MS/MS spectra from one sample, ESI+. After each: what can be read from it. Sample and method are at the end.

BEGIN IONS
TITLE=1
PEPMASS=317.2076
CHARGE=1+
60.0445 9
81.0696 2 C6H9+
93.0696 2 C7H9+
95.0852 3 C7H11+
102.0909 2
107.0488 4 C7H7O+
107.0852 3 C8H11+
109.0645 2 C7H9O+
109.1009 4 C8H13+
119.0851 2 C9H11+ (C9H19NaO3 lost)
121.1006 3
123.1161 2 C9H15+ (C9H15NaO3 lost)
135.1163 2 C10H15+ (C8H15NaO3 lost)
147.1162 2
272.0795 4
282.2781 2
300.2881 2
317.2076 100 C18H30NaO3+ precursor
END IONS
C18H30NaO3+; most likely C18H30O3 as [M+Na]+. No structure assigned. This scan alone may not settle the call. Elutes at 402 s.

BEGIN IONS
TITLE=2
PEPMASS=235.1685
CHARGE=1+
57.0700 12 C4H9+ (C11H14O2 lost)
119.0851 4 C9H11+ (C6H12O2 lost)
139.0385 3
147.1163 4
157.1006 6 C12H13+ (C3H10O2 lost)
159.1163 7 C12H15+ (C3H8O2 lost)
161.0954 3 C11H13O+ (C4H10O lost)
175.1111 7 C12H15O+ (C3H8O lost)
176.1189 2 C12H16O+•
179.1060 22 C11H15O2+ (C4H8 lost)
185.0954 4
189.1268 5 C13H17O+ (C2H6O lost)
191.0696 4
191.1424 3 C13H19O+ (C2H4O lost)
193.1216 3 C12H17O2+ (C3H6 lost)
203.1059 4
217.0852 5
235.1688 100 C15H23O2+ precursor
END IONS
C15H23O2+; most likely C15H22O2 as [M+H]+. No structure assigned. Elutes at 401 s.
Possible structures for C15H22O2 [M+H]+ (probability): 3,5-Ditert-butyl-4-hydroxybenzaldehyde, CC(C)(C)c1cc(C=O)cc(C(C)(C)C)c1O, p=0.25; 2-(2,6-ditert-butylpyran-4-ylidene)acetaldehyde, CC(C)(C)C1=CC(=CC=O)C=C(C(C)(C)C)O1, p=0.03; other, p=0.72

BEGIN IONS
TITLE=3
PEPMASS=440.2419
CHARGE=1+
69.0698 17 C5H9+
81.0697 21 C6H9+
95.0853 25 C7H11+
105.0696 16 C8H9+
107.0488 100 C7H7O+
107.0852 18 C8H11+
109.1009 19 C8H13+
119.0852 19 C9H11+
121.1008 22
133.0645 16 C9H9O+
168.1015 32 C9H14NO2+
173.0957 17 C12H13O+
175.1477 33 C13H19+
177.1633 41 C13H21+
229.1581 18 C16H21O+
230.1615 16
422.2747 21
440.2400 21 C26H34NO5+ precursor
END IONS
Tentative composition C26H34NO5+. Elutes at 405 s.

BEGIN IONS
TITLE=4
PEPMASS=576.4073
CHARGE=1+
57.0700 53 C4H9+
87.0438 14 C4H7O2+
89.0594 100 C4H9O2+
95.0853 9 C7H11+
107.0488 26 C7H7O+
107.0853 8 C8H11+
109.1009 9 C8H13+
119.0852 10 C9H11+
121.0645 27 C8H9O+
133.0856 70
147.0800 12 C10H11O+
147.1165 10
165.0906 21 C10H13O2+
177.1118 22 C8H17O4+
233.1893 25 C16H25O+
277.2155 35 C18H29O2+
447.2578 12 C22H39O9+ (C8H19N lost)
559.3820 21 C30H55O9+ (NH3 lost)
END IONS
[M+NH4]+ of C30H54O9; a weak lead is Anapoe-X-114, CC(C)(C)CC(C)(C)c1ccc(OCCOCCOCCOCCOCCOCCOCCOCCO)cc1 or something close to it. Elutes at 401 s.
Possible structures for C30H54O9 [M+NH4]+ (probability): Anapoe-X-114, CC(C)(C)CC(C)(C)c1ccc(OCCOCCOCCOCCOCCOCCOCCOCCO)cc1, p=0.41; CCCCCCCCc1ccc(OCCOCCOCCOCCOCCOCCOCCOCCO)cc1, p=0.09; other, p=0.50

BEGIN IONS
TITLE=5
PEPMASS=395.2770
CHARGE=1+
57.0336 27 C3H5O+
67.0542 34 C5H7+
79.0540 18 C6H7+
81.0697 50 C6H9+
93.0696 33 C7H9+
95.0853 47 C7H11+
107.0852 32 C8H11+
109.1009 22 C8H13+
117.0543 100 C5H9O3+
121.1008 32
135.1164 26 C10H15+
147.1164 15
149.1320 23 C11H17+
163.1476 17 C12H19+
173.1320 15 C13H17+
243.2101 28 C18H27+ (C5H12O5 lost)
261.2205 63 C18H29O+ (C5H10O4 lost)
335.2569 19 C21H35O3+ (C2H4O2 lost)
END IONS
C23H39O5+; most likely C23H38O5 as [M+H]+. No structure assigned. Class: Glycerolipids. Elutes at 403 s.

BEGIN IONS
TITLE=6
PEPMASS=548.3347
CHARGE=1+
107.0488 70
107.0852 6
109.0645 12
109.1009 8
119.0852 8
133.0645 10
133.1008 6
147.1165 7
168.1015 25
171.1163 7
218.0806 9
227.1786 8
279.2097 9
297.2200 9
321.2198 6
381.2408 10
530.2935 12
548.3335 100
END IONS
Formula candidates: C34H46NO5+ 0.58. If C34H46NO5+: fragment formulas: 381.2408 C25H33O3+, 321.2198 C23H29O+, 297.2200 C21H29O+, 279.2097 C21H27+, 227.1786 C17H23+, 218.0806 C12H12NO3+, 171.1163 C13H15+, 168.1015 C9H14NO2+, 133.0645 C9H9O+, 119.0852 C9H11+, 109.1009 C8H13+, 109.0645 C7H9O+, 107.0852 C8H11+, 107.0488 C7H7O+. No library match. Elutes at 400 s.

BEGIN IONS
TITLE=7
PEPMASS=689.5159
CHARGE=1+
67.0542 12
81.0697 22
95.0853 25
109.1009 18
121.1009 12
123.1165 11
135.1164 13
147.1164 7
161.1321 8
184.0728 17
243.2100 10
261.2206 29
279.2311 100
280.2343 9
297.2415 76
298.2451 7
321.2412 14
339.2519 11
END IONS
Fragments with one fitting formula: 161.1321 C12H17+, 135.1164 C10H15+, 123.1165 C9H15+, 109.1009 C8H13+, 95.0853 C7H11+, 81.0697 C6H9+, 67.0542 C5H7+. Formula candidates: C38H73O10+ 0.41. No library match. Elutes at 405 s.

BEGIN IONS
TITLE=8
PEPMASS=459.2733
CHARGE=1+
57.0700 2
69.0698 2
101.0595 2
107.0488 10 C7H7O+
119.0851 2
133.0645 2
135.0801 30 C9H11O+
136.0836 2
161.0956 3
168.1016 2
173.0956 15 C12H13O+
191.1061 100 C12H15O2+
192.1096 7
235.1317 4
253.1585 2
305.1529 2
309.2059 4 C18H29O4+ (C9H10O2 lost)
323.1632 4
END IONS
[M+H]+ of C27H38O6; best candidate, uncertain: CCCCOCCOCC(O)COc1ccc(C(C)(C)c2ccc(OCC3CO3)cc2)cc1. Class: Benzene and substituted derivatives. Elutes at 404 s.
Possible structures for C27H38O6 [M+H]+ (probability): CCCCOCCOCC(O)COc1ccc(C(C)(C)c2ccc(OCC3CO3)cc2)cc1, p=0.70; other, p=0.30

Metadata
Source: Alternaria
Acquired on: Q Exactive
Extract: ethyl acetate
Time: 3 weeks
Material: fungal culture extract
Method: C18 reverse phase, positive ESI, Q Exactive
Dataset: Chemical and Genetic Fungal Diversity
Accession: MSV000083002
